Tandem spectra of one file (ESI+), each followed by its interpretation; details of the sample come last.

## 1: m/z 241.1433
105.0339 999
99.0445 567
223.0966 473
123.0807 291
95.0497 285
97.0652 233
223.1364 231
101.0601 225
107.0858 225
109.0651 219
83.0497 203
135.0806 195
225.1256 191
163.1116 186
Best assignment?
Likely formula C13H20O4 ([M+H]+, ion C13H21O4+). Eluted at 144 s.
Peak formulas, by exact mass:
  83.0497 C5H7O+
  95.0497 C6H7O+
  97.0652 C6H9O+
  99.0445 C5H7O2+
  101.0601 C5H9O2+
  105.0339 C7H5O+
  107.0858 C8H11+
  109.0651 C7H9O+
  123.0807 C8H11O+
  135.0806 C9H11O+
  163.1116 C11H15O+ loss of C2H6O3

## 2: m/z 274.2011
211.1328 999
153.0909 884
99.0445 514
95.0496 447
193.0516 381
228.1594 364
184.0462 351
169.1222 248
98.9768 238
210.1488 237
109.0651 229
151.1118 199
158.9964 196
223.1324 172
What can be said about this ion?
Best ion formula, uncertain: C14H28NO4+. Eluted at 119 s.

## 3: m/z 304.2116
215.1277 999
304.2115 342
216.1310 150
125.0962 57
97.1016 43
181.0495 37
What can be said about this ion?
Likely formula C15H30NO5 ([M]+, ion C15H30NO5+). Eluted at 140 s.
Peak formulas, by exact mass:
  97.1016 C7H13+
  125.0962 C8H13O+
  215.1277 C11H19O4+ loss of C4H11NO
  304.2115 C15H30NO5+ precursor
Candidates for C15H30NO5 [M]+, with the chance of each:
  18% C[N+](C)(CCO)CCOC(=O)CCCCCCCC(=O)O (in silico)
  82% other

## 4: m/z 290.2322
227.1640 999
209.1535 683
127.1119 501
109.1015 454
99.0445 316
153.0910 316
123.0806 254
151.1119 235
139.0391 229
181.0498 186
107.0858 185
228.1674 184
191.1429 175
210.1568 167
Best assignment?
Likely formula C15H28O4 ([M+NH4]+, ion C15H32NO4+). Eluted at 155 s.
Peak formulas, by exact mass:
  99.0445 C5H7O2+
  107.0858 C8H11+
  109.1015 C8H13+
  123.0806 C8H11O+
  127.1119 C8H15O+
  151.1119 C10H15O+
  153.0910 C9H13O2+
  191.1429 C13H19O+ loss of C2H13NO3
  209.1535 C13H21O2+ loss of C2H11NO2
  227.1640 C13H23O3+ loss of C2H9NO

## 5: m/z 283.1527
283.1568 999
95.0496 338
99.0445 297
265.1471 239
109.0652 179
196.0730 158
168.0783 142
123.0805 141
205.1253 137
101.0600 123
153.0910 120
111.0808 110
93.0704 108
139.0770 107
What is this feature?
Small ions: 123.0805 C8H11O+, 111.0808 C7H11O+, 109.0652 C7H9O+, 101.0600 C5H9O2+, 99.0445 C5H7O2+, 95.0496 C6H7O+, 93.0704 C7H9+. Eluted at 142 s.

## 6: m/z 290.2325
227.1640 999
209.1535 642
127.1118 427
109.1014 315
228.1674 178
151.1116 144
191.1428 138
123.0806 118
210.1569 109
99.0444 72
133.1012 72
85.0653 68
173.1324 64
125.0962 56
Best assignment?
Likely formula C15H28O4 ([M+NH4]+, ion C15H32NO4+). Eluted at 160 s.
Peak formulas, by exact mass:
  85.0653 C5H9O+
  99.0444 C5H7O2+
  109.1014 C8H13+
  123.0806 C8H11O+
  125.0962 C8H13O+
  127.1118 C8H15O+
  133.1012 C10H13+
  151.1116 C10H15O+
  173.1324 C13H17+
  191.1428 C13H19O+ loss of C2H13NO3
  209.1535 C13H21O2+ loss of C2H11NO2
  227.1640 C13H23O3+ loss of C2H9NO

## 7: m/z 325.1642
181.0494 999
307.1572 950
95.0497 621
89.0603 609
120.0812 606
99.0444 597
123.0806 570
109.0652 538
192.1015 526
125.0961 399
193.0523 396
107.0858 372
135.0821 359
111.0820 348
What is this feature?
Small ions: 125.0961 C8H13O+, 123.0806 C8H11O+, 120.0812 C8H10N+, 109.0652 C7H9O+, 107.0858 C8H11+, 99.0444 C5H7O2+, 95.0497 C6H7O+, 89.0603 C4H9O2+. Eluted at 130 s.

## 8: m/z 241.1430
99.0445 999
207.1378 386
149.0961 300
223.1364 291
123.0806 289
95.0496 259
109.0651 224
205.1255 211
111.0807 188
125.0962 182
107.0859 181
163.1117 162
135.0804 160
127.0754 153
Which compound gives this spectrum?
Likely formula C13H20O4 ([M+H]+, ion C13H21O4+). Eluted at 128 s.
Peak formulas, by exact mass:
  95.0496 C6H7O+
  99.0445 C5H7O2+
  107.0859 C8H11+
  109.0651 C7H9O+
  111.0807 C7H11O+
  123.0806 C8H11O+
  125.0962 C8H13O+
  127.0754 C7H11O2+
  135.0804 C9H11O+
  149.0961 C10H13O+ loss of C3H8O3
  163.1117 C11H15O+ loss of C2H6O3

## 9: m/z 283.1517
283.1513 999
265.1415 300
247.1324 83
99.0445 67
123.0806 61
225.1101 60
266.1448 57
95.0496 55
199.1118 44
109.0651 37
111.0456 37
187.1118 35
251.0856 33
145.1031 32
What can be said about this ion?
Likely formula C13H24O5 ([M+Na]+, ion C13H24NaO5+). A better scan would help confirm this. Eluted at 129 s.
Peak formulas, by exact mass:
  95.0496 C6H7O+
  99.0445 C5H7O2+
  109.0651 C7H9O+
  123.0806 C8H11O+
  187.1118 C13H15O+ loss of H9NaO4
  225.1101 C10H18NaO4+ loss of C3H6O
  265.1415 C13H22NaO4+ loss of H2O
  283.1513 C13H24NaO5+ precursor

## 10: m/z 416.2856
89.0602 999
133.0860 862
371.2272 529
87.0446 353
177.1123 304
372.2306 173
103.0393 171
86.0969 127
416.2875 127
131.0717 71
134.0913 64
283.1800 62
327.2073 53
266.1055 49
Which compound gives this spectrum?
Likely formula C18H38O9 ([M+NH4]+, ion C18H42NO9+). Likely class: Organooxygen compounds. Eluted at 126 s.
Peak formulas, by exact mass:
  87.0446 C4H7O2+
  89.0602 C4H9O2+
  103.0393 C4H7O3+
  133.0860 C6H13O3+
  177.1123 C8H17O4+
  371.2272 C16H35O9+ loss of C2H7N
  416.2875 C18H42NO9+ precursor
Candidates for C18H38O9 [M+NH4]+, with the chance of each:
  41% 3,6,9,12,15,18,21,24-octaoxahexacosan-1-ol, CCOCCOCCOCCOCCOCCOCCOCCOCCO
  59% other

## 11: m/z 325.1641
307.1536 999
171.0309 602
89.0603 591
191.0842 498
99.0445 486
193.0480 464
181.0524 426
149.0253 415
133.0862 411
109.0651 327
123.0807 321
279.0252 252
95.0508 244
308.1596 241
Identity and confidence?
Losses from the precursor: H2O to 307.1536. Small ions: 133.0862 C6H13O3+, 123.0807 C8H11O+, 109.0651 C7H9O+, 99.0445 C5H7O2+, 89.0603 C4H9O2+. Eluted at 124 s.

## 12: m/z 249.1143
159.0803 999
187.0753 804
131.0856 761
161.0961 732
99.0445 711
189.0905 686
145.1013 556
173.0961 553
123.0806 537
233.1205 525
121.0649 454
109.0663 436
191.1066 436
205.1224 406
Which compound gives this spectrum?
Small ions: 145.1013 C11H13+, 131.0856 C10H11+, 123.0806 C8H11O+, 99.0445 C5H7O2+. Eluted at 129 s.

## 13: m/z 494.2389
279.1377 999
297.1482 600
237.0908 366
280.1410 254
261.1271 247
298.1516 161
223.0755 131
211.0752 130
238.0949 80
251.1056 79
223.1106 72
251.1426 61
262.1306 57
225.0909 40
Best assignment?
The ion is C25H36NO9+. Eluted at 155 s.
Peak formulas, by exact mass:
  211.0752 C14H11O2+
  223.0755 C15H11O2+
  225.0909 C15H13O2+
  237.0908 C16H13O2+
  251.1426 C18H19O+
  261.1271 C19H17O+
  297.1482 C19H21O3+

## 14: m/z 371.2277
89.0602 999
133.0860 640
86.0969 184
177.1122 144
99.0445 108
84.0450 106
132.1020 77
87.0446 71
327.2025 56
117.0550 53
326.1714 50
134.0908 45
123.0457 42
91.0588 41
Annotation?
Small ions: 133.0860 C6H13O3+, 132.1020 C6H14NO2+, 117.0550 C5H9O3+, 99.0445 C5H7O2+, 89.0602 C4H9O2+, 87.0446 C4H7O2+, 86.0969 C5H12N+, 84.0450 C4H6NO+. Eluted at 126 s.

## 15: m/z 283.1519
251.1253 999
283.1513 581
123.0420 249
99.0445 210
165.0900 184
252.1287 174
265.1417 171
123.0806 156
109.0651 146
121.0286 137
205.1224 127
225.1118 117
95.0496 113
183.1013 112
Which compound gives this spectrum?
Likely formula C13H24O5 ([M+Na]+, ion C13H24NaO5+). A better scan would help confirm this. Eluted at 149 s.
Peak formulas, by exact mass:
  95.0496 C6H7O+
  99.0445 C5H7O2+
  109.0651 C7H9O+
  121.0286 C7H5O2+
  123.0420 C5H8NaO2+
  123.0806 C8H11O+
  183.1013 C10H15O3+
  205.1224 C13H17O2+ loss of H7NaO3
  251.1253 C12H20NaO4+ loss of CH4O
  265.1417 C13H22NaO4+ loss of H2O
  283.1513 C13H24NaO5+ precursor

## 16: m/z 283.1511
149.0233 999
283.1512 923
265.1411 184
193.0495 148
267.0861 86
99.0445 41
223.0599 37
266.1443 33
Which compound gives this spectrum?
Best ion formula, uncertain: C13H24NaO5+. A better scan would help confirm this. Eluted at 124 s.

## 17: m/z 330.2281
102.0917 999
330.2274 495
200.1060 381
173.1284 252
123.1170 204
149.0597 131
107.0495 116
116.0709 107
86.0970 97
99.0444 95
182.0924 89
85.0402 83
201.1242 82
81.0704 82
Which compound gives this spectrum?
Likely formula C17H31NO5 ([M+H]+, ion C17H32NO5+). A better scan would help confirm this. Eluted at 138 s.
Peak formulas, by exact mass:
  81.0704 C6H9+
  86.0970 C5H12N+
  99.0444 C5H7O2+
  102.0917 C5H12NO+
  107.0495 C7H7O+
  116.0709 C5H10NO2+
  123.1170 C9H15+
  149.0597 C9H9O2+
  330.2274 C17H32NO5+ precursor
Candidates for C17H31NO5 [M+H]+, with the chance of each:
  16% CCOC(=O)CCC(=O)OC1CC(C)(C)N(CCO)C(C)(C)C1 (in silico)
  3% CCOC(=O)CCC(=O)OC(C)N1C(C)(C)CC(O)CC1(C)C
  81% other

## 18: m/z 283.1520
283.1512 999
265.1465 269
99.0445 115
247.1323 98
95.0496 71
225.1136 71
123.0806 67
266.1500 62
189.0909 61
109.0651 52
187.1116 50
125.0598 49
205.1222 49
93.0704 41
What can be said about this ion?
Likely formula C13H24O5 ([M+Na]+, ion C13H24NaO5+). A better scan would help confirm this. Eluted at 135 s.
Peak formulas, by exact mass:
  93.0704 C7H9+
  95.0496 C6H7O+
  99.0445 C5H7O2+
  109.0651 C7H9O+
  123.0806 C8H11O+
  125.0598 C7H9O2+
  187.1116 C13H15O+ loss of H9NaO4
  205.1222 C13H17O2+ loss of H7NaO3
  283.1512 C13H24NaO5+ precursor

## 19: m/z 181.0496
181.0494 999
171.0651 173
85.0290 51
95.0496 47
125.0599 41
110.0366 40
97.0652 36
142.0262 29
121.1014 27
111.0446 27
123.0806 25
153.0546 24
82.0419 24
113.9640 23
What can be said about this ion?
[M+H-H2O]+ of C9H10O5; best candidate, uncertain: Syringic acid, COc1cc(C(=O)O)cc(OC)c1O. Eluted at 160 s.
Peak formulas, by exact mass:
  85.0290 C4H5O2+ loss of C5H4O2
  95.0496 C6H7O+ loss of C3H2O3
  97.0652 C6H9O+ loss of C3O3
  110.0366 C6H6O2+•
  111.0446 C6H7O2+ loss of C3H2O2
  125.0599 C7H9O2+ loss of C2O2
  142.0262 C6H6O4+•
  153.0546 C8H9O3+ loss of CO
  181.0494 C9H9O4+ precursor
Candidates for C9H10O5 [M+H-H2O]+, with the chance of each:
  57% Syringic acid, COc1cc(C(=O)O)cc(OC)c1O
  4% 3-Hydroxy-4,5-dimethoxybenzoic acid, COc1cc(C(=O)O)cc(O)c1OC
  39% other

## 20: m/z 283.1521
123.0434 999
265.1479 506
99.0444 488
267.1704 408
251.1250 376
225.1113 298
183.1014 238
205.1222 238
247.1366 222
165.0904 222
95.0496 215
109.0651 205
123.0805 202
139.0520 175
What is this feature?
Losses from the precursor: CH4O to 251.1250. Small ions: 99.0444 C5H7O2+. Eluted at 154 s.

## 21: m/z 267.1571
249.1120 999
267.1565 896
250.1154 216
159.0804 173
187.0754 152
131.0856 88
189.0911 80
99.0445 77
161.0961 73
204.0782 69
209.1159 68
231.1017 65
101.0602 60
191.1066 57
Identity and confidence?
Best ion formula, uncertain: C13H24NaO4+. Another ion of the same compound would help confirm this. Eluted at 148 s.

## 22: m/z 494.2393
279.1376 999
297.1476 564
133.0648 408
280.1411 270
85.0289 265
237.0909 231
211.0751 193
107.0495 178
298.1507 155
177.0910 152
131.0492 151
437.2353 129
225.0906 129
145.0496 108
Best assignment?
Likely formula C25H32O9 ([M+NH4]+, ion C25H36NO9+). Eluted at 140 s.
Peak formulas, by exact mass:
  85.0289 C4H5O2+
  107.0495 C7H7O+
  131.0492 C9H7O+
  133.0648 C9H9O+
  145.0496 C6H9O4+
  177.0910 C11H13O2+
  211.0751 C14H11O2+
  225.0906 C15H13O2+
  237.0909 C16H13O2+
  297.1476 C19H21O3+

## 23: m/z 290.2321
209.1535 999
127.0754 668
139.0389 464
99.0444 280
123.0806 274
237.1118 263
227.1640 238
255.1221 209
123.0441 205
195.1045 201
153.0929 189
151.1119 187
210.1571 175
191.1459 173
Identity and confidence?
Likely formula C15H28O4 ([M+NH4]+, ion C15H32NO4+). A better scan would help confirm this. Eluted at 140 s.
Peak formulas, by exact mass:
  99.0444 C5H7O2+
  123.0441 C7H7O2+
  123.0806 C8H11O+
  127.0754 C7H11O2+
  151.1119 C10H15O+
  209.1535 C13H21O2+ loss of C2H11NO2
  227.1640 C13H23O3+ loss of C2H9NO

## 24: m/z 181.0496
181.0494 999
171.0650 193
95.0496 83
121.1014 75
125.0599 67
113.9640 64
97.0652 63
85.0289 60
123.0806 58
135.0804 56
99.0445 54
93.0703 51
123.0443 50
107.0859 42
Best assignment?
The ion is C9H9O4+. Eluted at 155 s.

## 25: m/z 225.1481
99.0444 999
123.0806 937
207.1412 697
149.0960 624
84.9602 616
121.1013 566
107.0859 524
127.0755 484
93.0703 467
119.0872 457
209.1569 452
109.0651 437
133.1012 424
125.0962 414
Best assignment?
Likely formula C13H20O3 ([M+H]+, ion C13H21O3+). Eluted at 134 s.
Peak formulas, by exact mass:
  93.0703 C7H9+
  99.0444 C5H7O2+
  107.0859 C8H11+
  109.0651 C7H9O+
  121.1013 C9H13+
  123.0806 C8H11O+
  125.0962 C8H13O+
  127.0755 C7H11O2+ loss of C6H10O
  133.1012 C10H13+ loss of C3H8O3
  149.0960 C10H13O+ loss of C3H8O2

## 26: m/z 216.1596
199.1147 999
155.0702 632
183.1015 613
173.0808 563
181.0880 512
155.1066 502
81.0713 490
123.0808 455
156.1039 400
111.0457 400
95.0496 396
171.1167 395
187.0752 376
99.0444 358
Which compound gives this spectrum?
Best ion formula, uncertain: C11H22NO3+. Much of the strong signal is not assigned to this ion. Eluted at 129 s.

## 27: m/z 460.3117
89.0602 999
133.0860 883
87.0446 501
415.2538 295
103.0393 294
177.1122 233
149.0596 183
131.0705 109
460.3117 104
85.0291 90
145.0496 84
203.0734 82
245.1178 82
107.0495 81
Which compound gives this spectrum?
[M+NH4]+ of C20H42O10; best candidate, uncertain: PEG-10EO, CCOCCOCCOCCOCCOCCOCCOCCOCCOCCO. Likely class: Organooxygen compounds. Eluted at 136 s.
Peak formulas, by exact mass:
  85.0291 C4H5O2+
  87.0446 C4H7O2+
  89.0602 C4H9O2+
  103.0393 C4H7O3+
  107.0495 C7H7O+
  131.0705 C6H11O3+
  133.0860 C6H13O3+
  145.0496 C6H9O4+
  149.0596 C9H9O2+
  177.1122 C8H17O4+
  245.1178 C15H17O3+
  415.2538 C18H39O10+ loss of C2H7N
  460.3117 C20H46NO10+ precursor
Candidates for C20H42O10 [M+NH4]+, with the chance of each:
  50% PEG-10EO, CCOCCOCCOCCOCCOCCOCCOCCOCCOCCO
  50% other

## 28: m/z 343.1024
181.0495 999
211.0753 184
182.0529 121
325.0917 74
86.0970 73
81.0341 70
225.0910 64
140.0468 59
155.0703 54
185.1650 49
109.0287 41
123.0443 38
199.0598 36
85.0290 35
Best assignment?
[M+H-H2O]+ of C15H20O10; a weak lead is COc1cc(C(=O)OCC2OC(O)C(O)C(O)C2O)cc(OC)c1O or something close to it. Eluted at 149 s.
Peak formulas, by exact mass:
  81.0341 C5H5O+
  109.0287 C6H5O2+
  155.0703 C8H11O3+
  181.0495 C9H9O4+
  211.0753 C14H11O2+
  325.0917 C15H17O8+ loss of H2O
Candidates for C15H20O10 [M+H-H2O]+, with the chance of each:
  38% COc1cc(C(=O)OCC2OC(O)C(O)C(O)C2O)cc(OC)c1O
  6% Benzoic acid + 1O, 2MeO, O-Hex, COc1cc(C(=O)OC2OC(CO)C(O)C(O)C2O)cc(OC)c1O
  56% other

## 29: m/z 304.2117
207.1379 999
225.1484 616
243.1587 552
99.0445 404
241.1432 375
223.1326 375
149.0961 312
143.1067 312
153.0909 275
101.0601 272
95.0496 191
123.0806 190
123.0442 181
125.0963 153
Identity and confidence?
Likely formula C15H26O5 ([M+NH4]+, ion C15H30NO5+). A better scan would help confirm this. Eluted at 127 s.
Peak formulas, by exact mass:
  95.0496 C6H7O+
  99.0445 C5H7O2+
  101.0601 C5H9O2+
  123.0442 C7H7O2+
  123.0806 C8H11O+
  125.0963 C8H13O+
  143.1067 C8H15O2+
  149.0961 C10H13O+
  153.0909 C9H13O2+
  207.1379 C13H19O2+ loss of C2H11NO3
  223.1326 C13H19O3+ loss of C2H11NO2
  225.1484 C13H21O3+ loss of C2H9NO2
  241.1432 C13H21O4+ loss of C2H9NO
  243.1587 C13H23O4+ loss of C2H7NO

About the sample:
Organism or sample type: Homo sapiens
Acquired on: Q Exactive
Study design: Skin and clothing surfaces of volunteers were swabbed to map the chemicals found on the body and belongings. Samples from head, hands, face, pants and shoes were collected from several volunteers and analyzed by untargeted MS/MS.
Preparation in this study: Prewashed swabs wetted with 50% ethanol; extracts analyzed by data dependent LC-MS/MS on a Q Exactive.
Material: skin and surface swab
Extract: 50% ethanol swab
Data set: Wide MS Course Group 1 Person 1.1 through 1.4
